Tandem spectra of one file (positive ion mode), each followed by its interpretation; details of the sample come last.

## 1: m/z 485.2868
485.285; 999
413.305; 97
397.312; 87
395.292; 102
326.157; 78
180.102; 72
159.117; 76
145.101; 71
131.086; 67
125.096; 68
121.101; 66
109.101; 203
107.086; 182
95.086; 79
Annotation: By mass alone: 159.117 C12H15+, 145.101 C11H13+, 131.086 C10H11+, 125.096 C8H13O+, 121.101 C9H13+, 109.101 C8H13+, 107.086 C8H11+, 95.086 C7H11+. Elutes at 3.9 min.

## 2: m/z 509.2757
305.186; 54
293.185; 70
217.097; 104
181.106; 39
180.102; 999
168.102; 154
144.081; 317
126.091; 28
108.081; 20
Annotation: Ranked ion formulas (unconfirmed): C28H37N4O5+, score 0.70. If right, neutral C28H36N4O5, [M+H]+. Assuming C28H37N4O5+: peaks explained: 305.186 C17H25N2O3+, 293.185 C16H25N2O3+, 217.097 C12H13N2O2+, 180.102 C10H14NO2+, 168.102 C9H14NO2+, 144.081 C10H10N+. Elutes at 3.9 min.

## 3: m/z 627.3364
609.330; 156 C33H45N4O7+ (H2O lost)
594.336; 209
591.318; 312 C33H43N4O6+ (2 H2O lost)
502.256; 692 C26H36N3O7+
484.245; 500 C26H34N3O6+
469.253; 201 C23H37N2O8+
468.251; 166
466.235; 625
377.170; 999 C19H25N2O6+
359.160; 240 C19H23N2O5+
344.172; 171 C19H24N2O4+•
303.169; 291
301.154; 243 C17H21N2O3+
180.102; 242 C10H14NO2+
Annotation: Likely formula C33H46N4O8 ([M+H]+, ion C33H47N4O8+). Estimated probability 0.89. Elutes at 3.9 min.

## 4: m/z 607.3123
607.307; 127 precursor
589.298; 91
493.117; 77
464.221; 132 C31H30NO3+
317.151; 122 C17H21N2O4+
303.170; 461 C17H23N2O3+
301.155; 476 C17H21N2O3+
257.165; 592 C16H21N2O+
180.102; 999 C10H14NO2+
166.003; 65
141.072; 71
140.068; 789 C5H8N4O+•
134.096; 103 C9H12N+
124.076; 108 C7H10NO+
Annotation: Ion formula probably C33H43N4O7+. Estimated probability 0.72. Elutes at 3.9 min.

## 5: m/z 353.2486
353.249; 999 precursor
335.239; 191
271.169; 95 C18H23O2+ (C6H10 lost)
225.164; 73 C17H21+
211.149; 94 C16H19+
210.059; 115
164.071; 71
159.117; 102 C12H15+
157.101; 125 C12H13+
107.086; 71 C8H11+
105.070; 66 C8H9+
95.086; 98 C7H11+
93.070; 68 C7H9+
81.070; 78 C6H9+
Annotation: Composition C24H33O2+; not identified further. Possibly formed in the source. Estimated probability 0.99. Elutes at 3.9 min.

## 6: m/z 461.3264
443.322; 999
425.305; 327 C28H41O3+ (2 H2O lost)
345.243; 457 C22H33O3+
327.232; 260 C22H31O2+
261.149; 395 C16H21O3+
247.133; 365 C15H19O3+
145.101; 226 C11H13+
133.101; 233 C10H13+
121.101; 244 C9H13+
109.101; 629 C8H13+
107.086; 398 C8H11+
95.086; 430 C7H11+
81.070; 435 C6H9+
69.070; 300 C5H9+
Annotation: Composition C28H45O5+; not identified further. Estimated probability 0.99. Elutes at 3.9 min.

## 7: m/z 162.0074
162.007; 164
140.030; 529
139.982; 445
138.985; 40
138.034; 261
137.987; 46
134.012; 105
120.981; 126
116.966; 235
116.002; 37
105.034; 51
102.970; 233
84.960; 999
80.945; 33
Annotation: Likely inorganic or metal-containing ion. Estimated probability 0.80. Elutes at 3.9 min.

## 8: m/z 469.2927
469.294; 999 precursor
415.320; 105
397.313; 193
379.300; 166
345.145; 102
271.206; 114 C19H27O+
171.117; 107 C13H15+
157.102; 115 C12H13+
125.096; 167 C8H13O+
121.101; 134 C9H13+
119.086; 105 C9H11+
109.101; 134 C8H13+
95.086; 110 C7H11+
81.070; 141 C6H9+
Annotation: Composition C27H42NaO5+; not identified further. This ion alone may not settle the call. Estimated probability 0.98. Elutes at 3.9 min.

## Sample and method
Organism: Rattus norvegicus
Acquired on: maXis
Material: feces
Method: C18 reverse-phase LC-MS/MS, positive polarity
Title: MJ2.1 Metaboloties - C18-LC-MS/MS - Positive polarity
Tags: MJ2.1 metabolites
Repository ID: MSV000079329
